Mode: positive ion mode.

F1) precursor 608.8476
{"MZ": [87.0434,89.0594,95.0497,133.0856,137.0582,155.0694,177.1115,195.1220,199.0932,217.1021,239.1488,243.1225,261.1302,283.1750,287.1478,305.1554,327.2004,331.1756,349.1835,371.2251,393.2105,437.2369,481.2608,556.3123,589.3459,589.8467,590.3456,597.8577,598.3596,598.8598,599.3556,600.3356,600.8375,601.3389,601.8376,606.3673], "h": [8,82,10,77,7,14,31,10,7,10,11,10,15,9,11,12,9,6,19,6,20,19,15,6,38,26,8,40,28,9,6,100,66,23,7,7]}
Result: By mass alone: 95.0497 C6H7O+, 89.0594 C4H9O2+, 87.0434 C4H7O2+. Formula: undetermined. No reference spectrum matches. RT 201 s.

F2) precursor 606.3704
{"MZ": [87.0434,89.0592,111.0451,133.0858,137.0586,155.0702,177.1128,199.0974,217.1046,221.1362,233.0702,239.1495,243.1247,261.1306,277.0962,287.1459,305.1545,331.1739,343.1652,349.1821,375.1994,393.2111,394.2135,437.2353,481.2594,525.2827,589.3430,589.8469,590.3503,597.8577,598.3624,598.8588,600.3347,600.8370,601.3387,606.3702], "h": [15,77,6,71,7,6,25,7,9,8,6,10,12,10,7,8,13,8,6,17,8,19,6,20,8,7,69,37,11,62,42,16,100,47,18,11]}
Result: Composition C26H56NO14+; not identified further. A better scan would help confirm this. Much of the strong signal is not assigned to this ion. RT 201 s.

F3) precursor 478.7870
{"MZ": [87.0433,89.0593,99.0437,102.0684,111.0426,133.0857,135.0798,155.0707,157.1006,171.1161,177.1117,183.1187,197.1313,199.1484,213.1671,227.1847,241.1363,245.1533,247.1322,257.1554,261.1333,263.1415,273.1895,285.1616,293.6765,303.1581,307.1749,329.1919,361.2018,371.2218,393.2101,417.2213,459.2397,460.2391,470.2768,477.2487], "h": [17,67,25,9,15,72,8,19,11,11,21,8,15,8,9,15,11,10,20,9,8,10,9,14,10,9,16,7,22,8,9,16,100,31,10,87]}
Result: By mass alone: 171.1161 C13H15+, 157.1006 C12H13+, 155.0707 C8H11O3+, 89.0593 C4H9O2+, 87.0433 C4H7O2+. Formula: undetermined. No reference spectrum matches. RT 201 s.

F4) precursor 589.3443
{"MZ": [87.0442,89.0592,90.0629,111.0434,133.0858,134.0883,151.0949,155.0674,175.0963,177.1111,195.1204,199.0954,221.1379,239.1476,243.1232,272.1520,283.1748,287.1493,294.1654,327.2030,331.1758,341.1433,349.1844,371.2270,375.2020,415.2549,419.2289,463.2504,481.2614,545.3228,567.3351,578.3209,578.8232,586.3046,586.8356,589.3399], "h": [13,80,8,5,100,6,9,9,7,47,16,6,11,17,11,7,13,8,6,14,10,13,5,9,11,9,7,5,6,5,8,14,13,12,5,44], "ion": ["C4H7O2+","C4H9O2+","","C6H7O2+","C6H13O3+","","C6H15O4+","","C8H15O4+","C8H17O4+","","C10H15O4+","C10H21O5+","C10H23O6+","C12H19O5+","","C12H27O7+","C14H23O6+","","","","C13H25O10+","","C16H35O9+","","C18H39O10+","","","","","","","","","","C26H53O14+ (precursor)"]}
Result: Ion formula probably C26H53O14+. A better scan would help confirm this. Estimated probability 0.79. RT 201 s.
Candidates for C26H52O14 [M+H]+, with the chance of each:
  COC(=O)CCOCCOCCOCCOCCOCCOCCOCCOCCOCCOCCOCCO: 11%
  CC(=O)OCCOCCOCCOCCOCCOCCOCCOCCOCCOCCOCCOCCO (in silico): 3%
  something else: 86%

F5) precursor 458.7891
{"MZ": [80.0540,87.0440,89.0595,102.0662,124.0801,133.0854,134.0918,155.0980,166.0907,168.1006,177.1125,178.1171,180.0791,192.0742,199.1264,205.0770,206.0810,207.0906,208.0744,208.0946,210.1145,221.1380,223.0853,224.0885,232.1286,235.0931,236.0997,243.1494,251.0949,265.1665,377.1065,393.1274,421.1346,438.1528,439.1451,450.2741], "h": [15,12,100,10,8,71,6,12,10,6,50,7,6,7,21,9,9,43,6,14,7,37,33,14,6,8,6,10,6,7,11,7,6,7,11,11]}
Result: By mass alone: 89.0595 C4H9O2+, 87.0440 C4H7O2+. Formula: undetermined. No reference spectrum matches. RT 202 s.

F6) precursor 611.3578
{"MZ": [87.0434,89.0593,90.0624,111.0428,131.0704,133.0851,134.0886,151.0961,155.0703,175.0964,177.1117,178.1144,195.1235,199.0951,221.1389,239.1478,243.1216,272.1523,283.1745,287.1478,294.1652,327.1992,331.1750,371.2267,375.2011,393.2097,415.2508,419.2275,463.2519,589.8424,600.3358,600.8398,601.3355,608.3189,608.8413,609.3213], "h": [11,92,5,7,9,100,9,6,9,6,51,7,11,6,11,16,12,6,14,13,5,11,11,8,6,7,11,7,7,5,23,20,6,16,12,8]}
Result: By mass alone: 155.0703 C8H11O3+, 131.0704 C6H11O3+, 89.0593 C4H9O2+, 87.0434 C4H7O2+. Formula: undetermined. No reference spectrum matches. RT 203 s.

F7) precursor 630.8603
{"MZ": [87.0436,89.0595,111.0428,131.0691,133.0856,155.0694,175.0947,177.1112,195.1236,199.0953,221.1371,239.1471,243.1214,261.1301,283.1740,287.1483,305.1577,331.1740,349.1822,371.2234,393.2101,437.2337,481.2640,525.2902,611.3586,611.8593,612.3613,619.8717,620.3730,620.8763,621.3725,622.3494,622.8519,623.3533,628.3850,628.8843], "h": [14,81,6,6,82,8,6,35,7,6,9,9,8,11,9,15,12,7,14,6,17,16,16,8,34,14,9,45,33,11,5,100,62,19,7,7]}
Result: By mass alone: 89.0595 C4H9O2+, 87.0436 C4H7O2+. Formula: undetermined. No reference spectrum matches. RT 203 s.

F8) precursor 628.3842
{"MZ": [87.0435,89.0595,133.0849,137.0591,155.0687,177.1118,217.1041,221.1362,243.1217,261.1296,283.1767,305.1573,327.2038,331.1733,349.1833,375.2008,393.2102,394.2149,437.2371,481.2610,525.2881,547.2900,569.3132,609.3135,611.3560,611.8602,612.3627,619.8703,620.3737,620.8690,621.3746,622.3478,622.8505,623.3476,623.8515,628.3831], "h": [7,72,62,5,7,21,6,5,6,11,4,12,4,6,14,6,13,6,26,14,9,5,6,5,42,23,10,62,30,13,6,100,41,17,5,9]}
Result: Precursor loses NH3 to 611.3560. By mass alone: 89.0595 C4H9O2+, 87.0435 C4H7O2+. Formula: undetermined. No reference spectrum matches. RT 203 s.

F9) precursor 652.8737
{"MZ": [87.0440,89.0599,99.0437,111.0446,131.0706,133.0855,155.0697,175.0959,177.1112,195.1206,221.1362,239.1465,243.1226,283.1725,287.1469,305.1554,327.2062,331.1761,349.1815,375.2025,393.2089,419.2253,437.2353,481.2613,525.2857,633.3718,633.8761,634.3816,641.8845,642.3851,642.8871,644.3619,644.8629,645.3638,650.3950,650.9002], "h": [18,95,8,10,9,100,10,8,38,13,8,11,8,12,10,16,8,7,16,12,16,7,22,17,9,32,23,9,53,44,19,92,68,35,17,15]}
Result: By mass alone: 131.0706 C6H11O3+, 111.0446 C6H7O2+, 89.0599 C4H9O2+, 87.0440 C4H7O2+. Formula: undetermined. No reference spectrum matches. RT 204 s.

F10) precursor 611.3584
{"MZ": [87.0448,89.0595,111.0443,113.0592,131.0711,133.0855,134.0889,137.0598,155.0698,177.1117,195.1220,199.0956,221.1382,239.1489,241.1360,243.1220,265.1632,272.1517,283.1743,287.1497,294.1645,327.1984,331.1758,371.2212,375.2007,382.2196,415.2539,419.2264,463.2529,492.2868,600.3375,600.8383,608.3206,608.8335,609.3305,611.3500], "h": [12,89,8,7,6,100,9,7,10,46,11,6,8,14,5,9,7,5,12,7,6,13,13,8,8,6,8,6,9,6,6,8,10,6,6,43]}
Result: By mass alone: 111.0443 C6H7O2+, 89.0595 C4H9O2+, 87.0448 C4H7O2+. Formula: undetermined. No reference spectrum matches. RT 204 s.

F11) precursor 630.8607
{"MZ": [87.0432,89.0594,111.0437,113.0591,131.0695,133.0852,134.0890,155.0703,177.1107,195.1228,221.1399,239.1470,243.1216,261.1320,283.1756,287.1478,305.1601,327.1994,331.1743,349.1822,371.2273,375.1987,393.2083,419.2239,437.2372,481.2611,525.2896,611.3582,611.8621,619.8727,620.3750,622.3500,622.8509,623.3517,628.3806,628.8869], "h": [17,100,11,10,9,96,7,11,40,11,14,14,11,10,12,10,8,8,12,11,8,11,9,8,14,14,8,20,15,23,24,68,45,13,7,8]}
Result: By mass alone: 155.0703 C8H11O3+, 89.0594 C4H9O2+, 87.0432 C4H7O2+. Formula: undetermined. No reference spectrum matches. RT 204 s.

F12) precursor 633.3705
{"MZ": [87.0435,89.0592,111.0427,131.0701,133.0853,134.0885,175.0986,177.1112,195.1233,199.0957,221.1373,239.1470,243.1254,265.1609,283.1748,287.1509,294.1683,305.1575,327.2010,331.1734,349.1832,371.2251,375.2010,393.2108,415.2537,419.2272,437.2329,481.2648,611.3593,622.3491,622.8492,623.3519,630.3307,630.8401,631.3505,631.8634], "h": [13,94,6,8,100,8,6,48,13,6,14,15,8,6,16,11,7,6,13,11,7,12,7,6,8,7,8,8,7,39,31,10,22,15,14,6], "ion": ["C4H7O2+","C4H9O2+","C6H7O2+","C6H11O3+","C6H13O3+","","","C8H17O4+","C8H19O5+","C10H15O4+","C10H21O5+","C10H23O6+","","","C12H27O7+","","","C14H25O7+","C14H31O8+","C16H27O7+","","C16H35O9+","","","C18H39O10+","","","","","","","","","","",""]}
Result: Tentatively COC(=O)CCOCCOCCOCCOCCOCCOCCOCCOCCOCCOCCOCCOCCO (C28H56O15, [M+H]+). A better scan would help confirm this. Estimated probability 0.57. RT 205 s.
Candidates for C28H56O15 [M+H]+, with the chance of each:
  COC(=O)CCOCCOCCOCCOCCOCCOCCOCCOCCOCCOCCOCCOCCO: 57%
  something else: 43%

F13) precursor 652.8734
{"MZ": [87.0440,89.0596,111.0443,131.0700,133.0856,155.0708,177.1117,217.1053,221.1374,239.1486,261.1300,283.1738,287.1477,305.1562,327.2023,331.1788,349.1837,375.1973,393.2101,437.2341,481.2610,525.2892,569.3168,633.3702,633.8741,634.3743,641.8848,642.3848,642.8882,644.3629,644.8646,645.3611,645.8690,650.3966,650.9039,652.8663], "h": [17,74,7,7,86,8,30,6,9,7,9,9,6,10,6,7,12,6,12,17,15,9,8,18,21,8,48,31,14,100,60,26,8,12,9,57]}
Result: By mass alone: 111.0443 C6H7O2+, 89.0596 C4H9O2+, 87.0440 C4H7O2+. Formula: undetermined. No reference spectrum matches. RT 205 s.

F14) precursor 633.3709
{"MZ": [87.0431,89.0593,111.0435,131.0702,133.0852,134.0880,137.0607,155.0685,175.0972,177.1114,195.1226,199.0936,219.1196,221.1371,239.1474,243.1224,265.1643,272.1542,283.1754,287.1479,327.2001,331.1736,371.2277,375.2013,415.2538,419.2278,437.2342,459.2791,481.2658,622.3491,622.8478,623.3494,630.3304,630.8560,631.3565,633.3649], "h": [11,92,7,7,100,6,5,10,6,51,12,9,5,11,15,9,8,5,14,14,14,12,13,10,13,6,7,8,5,19,15,7,11,10,9,67], "ion": ["C4H7O2+","C4H9O2+","C6H7O2+","C6H11O3+","C6H13O3+","","","","C8H15O4+","C8H17O4+","C8H19O5+","","","C10H21O5+","C10H23O6+","C12H19O5+","C12H25O6+","","C12H27O7+","C14H23O6+","C14H31O8+","C16H27O7+","C16H35O9+","","C18H39O10+","","","C20H43O11+","","","","","","","","C28H57O15+ (precursor)"]}
Result: Tentatively COC(=O)CCOCCOCCOCCOCCOCCOCCOCCOCCOCCOCCOCCOCCO (C28H56O15, [M+H]+). A better scan would help confirm this. Estimated probability 0.57. RT 206 s.
Candidates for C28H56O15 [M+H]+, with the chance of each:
  COC(=O)CCOCCOCCOCCOCCOCCOCCOCCOCCOCCOCCOCCOCCO: 57%
  something else: 43%

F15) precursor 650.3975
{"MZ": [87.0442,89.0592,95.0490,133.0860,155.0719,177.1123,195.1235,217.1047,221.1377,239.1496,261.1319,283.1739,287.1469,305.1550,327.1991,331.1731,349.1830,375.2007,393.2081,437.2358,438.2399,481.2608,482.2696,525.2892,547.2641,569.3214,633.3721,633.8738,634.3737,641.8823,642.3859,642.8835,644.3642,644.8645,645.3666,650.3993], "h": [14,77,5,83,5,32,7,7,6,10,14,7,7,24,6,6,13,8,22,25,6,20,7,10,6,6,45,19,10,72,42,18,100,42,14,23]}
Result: Ion formula probably C28H60NO15+. A better scan would help confirm this. RT 206 s.

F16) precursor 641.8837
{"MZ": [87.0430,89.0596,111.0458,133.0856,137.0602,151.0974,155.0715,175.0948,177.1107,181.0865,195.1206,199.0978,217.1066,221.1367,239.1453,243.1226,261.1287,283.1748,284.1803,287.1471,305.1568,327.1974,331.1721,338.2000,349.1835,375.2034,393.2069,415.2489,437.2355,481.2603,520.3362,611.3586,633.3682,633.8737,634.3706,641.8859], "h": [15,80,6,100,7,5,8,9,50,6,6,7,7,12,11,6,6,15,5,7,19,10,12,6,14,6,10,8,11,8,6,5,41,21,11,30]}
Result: By mass alone: 137.0602 C8H9O2+, 89.0596 C4H9O2+, 87.0430 C4H7O2+. Formula: undetermined. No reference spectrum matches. RT 206 s.

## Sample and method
Species: Homo sapiens
MS platform: maXis impact HD
Study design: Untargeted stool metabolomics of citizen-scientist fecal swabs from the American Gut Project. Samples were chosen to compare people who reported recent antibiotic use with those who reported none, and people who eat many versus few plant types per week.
Sample: material: stool (fecal swab); extract: 90% ethanol-water; method: reverse-phase C18 LC-MS, maXis Impact HD qTOF
Title: American Gut Phase 1 - Metabolomics
Accession: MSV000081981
